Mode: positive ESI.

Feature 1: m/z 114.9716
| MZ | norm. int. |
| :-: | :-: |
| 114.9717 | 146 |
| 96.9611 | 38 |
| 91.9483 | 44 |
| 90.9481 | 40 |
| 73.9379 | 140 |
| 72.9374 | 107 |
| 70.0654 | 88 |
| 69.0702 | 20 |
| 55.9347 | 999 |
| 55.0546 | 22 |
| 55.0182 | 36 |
Reads as inorganic or metal-containing ion. Retention 0.6 min.

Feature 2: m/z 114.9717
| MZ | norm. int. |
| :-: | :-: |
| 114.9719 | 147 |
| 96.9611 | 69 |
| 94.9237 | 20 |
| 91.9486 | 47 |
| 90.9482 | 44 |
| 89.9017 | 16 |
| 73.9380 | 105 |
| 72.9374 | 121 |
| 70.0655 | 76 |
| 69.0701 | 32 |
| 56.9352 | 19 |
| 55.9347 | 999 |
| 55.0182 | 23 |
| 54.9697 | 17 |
Reads as inorganic or metal-containing ion. Retention 0.5 min.

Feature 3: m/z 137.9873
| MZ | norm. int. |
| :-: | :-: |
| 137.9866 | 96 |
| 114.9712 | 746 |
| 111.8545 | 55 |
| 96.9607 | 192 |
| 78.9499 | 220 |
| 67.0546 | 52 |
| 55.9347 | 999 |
Reads as inorganic or metal-containing ion. Retention 0.5 min.

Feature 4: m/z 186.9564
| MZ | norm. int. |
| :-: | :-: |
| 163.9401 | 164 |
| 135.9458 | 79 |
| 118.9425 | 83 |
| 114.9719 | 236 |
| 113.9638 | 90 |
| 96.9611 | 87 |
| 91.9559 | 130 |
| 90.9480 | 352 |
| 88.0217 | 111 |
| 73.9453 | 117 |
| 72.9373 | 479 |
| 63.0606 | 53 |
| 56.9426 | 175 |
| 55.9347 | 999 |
Reads as inorganic or metal-containing ion. Retention 0.5 min.

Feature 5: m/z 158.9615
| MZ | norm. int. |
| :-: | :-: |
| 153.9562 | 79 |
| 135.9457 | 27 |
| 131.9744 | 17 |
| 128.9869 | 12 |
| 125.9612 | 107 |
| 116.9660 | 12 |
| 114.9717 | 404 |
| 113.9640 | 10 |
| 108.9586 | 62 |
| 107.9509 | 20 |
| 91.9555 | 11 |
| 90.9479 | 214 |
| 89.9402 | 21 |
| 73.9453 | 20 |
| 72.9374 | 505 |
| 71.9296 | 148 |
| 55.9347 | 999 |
Reads as inorganic or metal-containing ion. Retention 0.5 min.

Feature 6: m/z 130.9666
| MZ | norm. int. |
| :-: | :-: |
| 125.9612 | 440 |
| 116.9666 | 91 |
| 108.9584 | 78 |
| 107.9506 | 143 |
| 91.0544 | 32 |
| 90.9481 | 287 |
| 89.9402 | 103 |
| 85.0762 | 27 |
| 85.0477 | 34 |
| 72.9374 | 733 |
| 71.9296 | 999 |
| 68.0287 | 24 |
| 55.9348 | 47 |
Reads as inorganic or metal-containing ion. Retention 0.6 min.

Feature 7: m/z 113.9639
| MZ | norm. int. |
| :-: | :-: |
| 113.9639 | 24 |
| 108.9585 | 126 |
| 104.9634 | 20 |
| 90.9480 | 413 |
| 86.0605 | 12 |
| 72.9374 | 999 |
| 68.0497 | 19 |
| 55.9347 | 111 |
Reads as iron adduct ion (FeC2H4NO+). Retention 0.6 min.

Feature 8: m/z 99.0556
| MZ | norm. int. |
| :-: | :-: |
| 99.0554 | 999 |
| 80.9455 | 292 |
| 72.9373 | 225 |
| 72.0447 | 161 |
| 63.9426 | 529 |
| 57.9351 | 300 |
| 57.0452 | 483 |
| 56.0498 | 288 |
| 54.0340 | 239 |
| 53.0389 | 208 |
Ion formula probably C4H7N2O+. Retention 0.5 min.

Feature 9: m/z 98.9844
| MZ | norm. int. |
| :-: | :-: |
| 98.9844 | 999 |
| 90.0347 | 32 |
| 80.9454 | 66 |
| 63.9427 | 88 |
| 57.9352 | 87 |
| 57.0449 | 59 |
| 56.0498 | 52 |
Reads as inorganic or metal-containing ion. Retention 0.6 min.

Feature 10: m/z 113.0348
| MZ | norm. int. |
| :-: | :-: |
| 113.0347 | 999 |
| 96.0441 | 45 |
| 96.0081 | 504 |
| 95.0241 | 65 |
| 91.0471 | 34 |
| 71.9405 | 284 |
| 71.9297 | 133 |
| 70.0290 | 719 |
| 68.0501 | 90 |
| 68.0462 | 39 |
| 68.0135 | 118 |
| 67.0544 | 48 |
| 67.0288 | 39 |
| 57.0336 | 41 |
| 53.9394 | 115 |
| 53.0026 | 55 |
Likely Uracil, O=c1cc[nH]c(=O)[nH]1 (C4H4N2O2, [M+H]+). Likely class: Diazines. Retention 0.6 min.
Peak formulas, by exact mass: 53.0026 C3HO+ (loss of CH4N2O); 57.0336 C3H5O+ (loss of CN2O); 67.0288 C3H3N2+ (loss of CH2O2); 68.0135 C3H2NO+ (loss of CH3NO); 70.0290 C3H4NO+ (loss of HNCO); 95.0241 C4H3N2O+ (loss of H2O); 96.0081 C4H2NO2+ (loss of NH3); 113.0347 C4H5N2O2+ precursor
Possible structures for C4H4N2O2 [M+H]+ (probability): 0.71 Uracil, O=c1cc[nH]c(=O)[nH]1; 0.04 4-iminooxazin-3-one, N=c1cco[nH]c1=O; 0.25 not listed

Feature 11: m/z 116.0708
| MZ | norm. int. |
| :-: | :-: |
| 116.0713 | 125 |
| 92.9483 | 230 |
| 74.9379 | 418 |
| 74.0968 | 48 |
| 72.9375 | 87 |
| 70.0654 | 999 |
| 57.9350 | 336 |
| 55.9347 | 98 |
Likely Proline, O=C(O)C1CCCN1 (C5H9NO2, [M+H]+). A better scan would help confirm this. Retention 0.6 min.
Peak formulas, by exact mass: 70.0654 C4H8N+ pyrrolinium (proline/pyrrolidine immonium); 116.0713 C5H10NO2+ precursor
Possible structures for C5H9NO2 [M+H]+ (probability): 0.76 Proline, O=C(O)C1CCCN1; 0.24 not listed

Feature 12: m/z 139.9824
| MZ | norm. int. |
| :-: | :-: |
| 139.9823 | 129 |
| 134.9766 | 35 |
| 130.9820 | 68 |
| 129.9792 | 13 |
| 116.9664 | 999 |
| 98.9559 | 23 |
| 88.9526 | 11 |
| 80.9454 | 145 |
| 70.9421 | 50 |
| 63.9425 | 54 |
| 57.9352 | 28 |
Reads as inorganic or metal-containing ion. Retention 0.5 min.

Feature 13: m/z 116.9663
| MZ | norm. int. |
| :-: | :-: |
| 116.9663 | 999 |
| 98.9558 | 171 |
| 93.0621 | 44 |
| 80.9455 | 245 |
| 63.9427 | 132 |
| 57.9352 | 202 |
Reads as inorganic or metal-containing ion. Retention 0.6 min.

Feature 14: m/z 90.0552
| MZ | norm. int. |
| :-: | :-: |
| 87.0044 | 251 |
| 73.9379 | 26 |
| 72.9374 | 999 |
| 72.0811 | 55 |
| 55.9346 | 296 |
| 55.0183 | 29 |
Ion formula probably C3H8NO2+. Much of the strong signal is not assigned to this ion. Retention 0.5 min.

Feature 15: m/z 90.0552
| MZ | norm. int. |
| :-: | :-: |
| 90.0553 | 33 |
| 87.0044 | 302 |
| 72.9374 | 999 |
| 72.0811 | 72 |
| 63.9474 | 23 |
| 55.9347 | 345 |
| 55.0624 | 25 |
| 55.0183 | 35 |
Ion formula probably C3H8NO2+. Much of the strong signal is not assigned to this ion. Retention 0.6 min.

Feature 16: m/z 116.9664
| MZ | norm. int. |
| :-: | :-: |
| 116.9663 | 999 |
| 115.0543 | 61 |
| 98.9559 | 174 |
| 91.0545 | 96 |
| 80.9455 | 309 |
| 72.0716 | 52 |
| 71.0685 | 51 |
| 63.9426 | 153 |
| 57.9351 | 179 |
Reads as inorganic or metal-containing ion. Retention 0.5 min.

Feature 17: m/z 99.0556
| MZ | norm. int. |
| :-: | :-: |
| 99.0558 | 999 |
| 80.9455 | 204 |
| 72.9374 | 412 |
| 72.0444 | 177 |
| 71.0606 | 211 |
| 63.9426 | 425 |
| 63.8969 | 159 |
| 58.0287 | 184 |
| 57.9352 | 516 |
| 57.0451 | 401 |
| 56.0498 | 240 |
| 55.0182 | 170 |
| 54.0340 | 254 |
Ion formula probably C4H7N2O+. Retention 0.6 min.

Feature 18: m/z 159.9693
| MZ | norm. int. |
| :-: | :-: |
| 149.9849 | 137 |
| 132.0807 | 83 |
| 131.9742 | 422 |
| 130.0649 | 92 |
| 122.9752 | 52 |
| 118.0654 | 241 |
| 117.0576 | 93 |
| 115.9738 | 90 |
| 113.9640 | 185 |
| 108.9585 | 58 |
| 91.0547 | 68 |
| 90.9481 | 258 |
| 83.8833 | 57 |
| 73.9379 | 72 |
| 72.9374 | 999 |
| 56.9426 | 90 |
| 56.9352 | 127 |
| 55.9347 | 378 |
Reads as inorganic or metal-containing ion. Retention 0.6 min.

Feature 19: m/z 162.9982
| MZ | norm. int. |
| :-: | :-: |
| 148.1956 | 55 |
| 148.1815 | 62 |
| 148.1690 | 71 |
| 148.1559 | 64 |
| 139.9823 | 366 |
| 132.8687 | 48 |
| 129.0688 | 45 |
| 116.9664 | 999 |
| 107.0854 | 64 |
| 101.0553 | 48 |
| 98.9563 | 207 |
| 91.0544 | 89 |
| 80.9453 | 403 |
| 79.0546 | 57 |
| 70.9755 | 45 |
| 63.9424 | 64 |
Reads as inorganic or metal-containing ion. Retention 0.5 min.

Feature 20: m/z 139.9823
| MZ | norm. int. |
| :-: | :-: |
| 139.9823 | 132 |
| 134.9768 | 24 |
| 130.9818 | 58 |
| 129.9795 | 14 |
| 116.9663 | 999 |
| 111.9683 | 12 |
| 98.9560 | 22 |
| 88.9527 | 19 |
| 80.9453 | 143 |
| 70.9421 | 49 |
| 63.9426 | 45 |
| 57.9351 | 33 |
Reads as inorganic or metal-containing ion. Retention 0.6 min.

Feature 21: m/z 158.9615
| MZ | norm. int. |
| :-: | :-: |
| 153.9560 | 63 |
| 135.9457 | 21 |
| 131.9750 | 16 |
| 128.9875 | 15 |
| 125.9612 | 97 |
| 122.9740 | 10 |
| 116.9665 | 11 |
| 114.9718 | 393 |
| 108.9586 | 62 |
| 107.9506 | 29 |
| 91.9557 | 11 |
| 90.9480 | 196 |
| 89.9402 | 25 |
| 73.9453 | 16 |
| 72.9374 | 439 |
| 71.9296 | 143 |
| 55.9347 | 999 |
Reads as inorganic or metal-containing ion. Retention 0.6 min.

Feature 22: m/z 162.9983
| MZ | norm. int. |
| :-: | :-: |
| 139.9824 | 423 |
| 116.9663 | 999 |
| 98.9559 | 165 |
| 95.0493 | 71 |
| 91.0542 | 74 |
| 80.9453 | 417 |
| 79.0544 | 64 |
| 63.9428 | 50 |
Reads as inorganic or metal-containing ion. Retention 0.6 min.

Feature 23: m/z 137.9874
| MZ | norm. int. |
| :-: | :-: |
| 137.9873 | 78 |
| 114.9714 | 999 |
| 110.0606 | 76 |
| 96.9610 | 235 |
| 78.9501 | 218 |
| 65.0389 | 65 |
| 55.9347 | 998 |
Reads as inorganic or metal-containing ion. Retention 0.7 min.

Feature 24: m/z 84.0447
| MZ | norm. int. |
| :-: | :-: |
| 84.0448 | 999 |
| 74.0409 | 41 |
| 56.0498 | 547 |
Ion formula probably C4H6NO+. A better scan would help confirm this. Retention 0.7 min.
Peak formulas, by exact mass: 56.0498 C3H6N+ (loss of CO); 84.0448 C4H6NO+ precursor

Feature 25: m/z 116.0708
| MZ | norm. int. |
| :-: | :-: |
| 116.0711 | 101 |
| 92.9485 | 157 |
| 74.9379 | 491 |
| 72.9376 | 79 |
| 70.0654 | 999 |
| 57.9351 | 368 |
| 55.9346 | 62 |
[M+H]+ of C5H9NO2; best candidate, uncertain: Proline, O=C(O)C1CCCN1. Retention 0.7 min.

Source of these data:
Acquired on: Orbitrap Fusion Lumos
Study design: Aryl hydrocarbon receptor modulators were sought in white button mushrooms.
Preparation in this study: Orbitrap Fusion Lumos LC-MS/MS of authentic standards for comparison with mushroom extract.
Material: benzothiazole
Run type: standard
Title: Isolation and Identification of Aryl Hydrocarbon Receptor Modulators in White Button Mushrooms (Agaricus bisporus)
Keywords: AHR receptor, White botton mushroom, mass spectrometry
